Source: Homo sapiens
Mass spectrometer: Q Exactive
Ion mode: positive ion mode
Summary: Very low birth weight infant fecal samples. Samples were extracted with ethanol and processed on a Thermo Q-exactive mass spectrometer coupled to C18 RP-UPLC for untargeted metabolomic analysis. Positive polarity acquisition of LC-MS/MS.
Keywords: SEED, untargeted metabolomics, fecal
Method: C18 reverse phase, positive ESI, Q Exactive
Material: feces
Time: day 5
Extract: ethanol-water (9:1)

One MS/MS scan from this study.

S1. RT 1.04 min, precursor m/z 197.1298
{93.070, 8} C7H9+;{97.076, 14} C5H9N2+;{109.065, 7} C7H9O+ (C3H8N2O lost);{137.060, 9} C8H9O2+ (C2H8N2 lost);{140.045, 20}
{151.039, 10};{174.985, 6};{179.070, 8};{179.119, 39} C10H15N2O+ (H2O lost);{197.128, 100} C10H17N2O2+ precursor
Assignment: C10H17N2O2+; most likely C10H16N2O2 as [M+H]+. No structure assigned. Confidence 0.83.
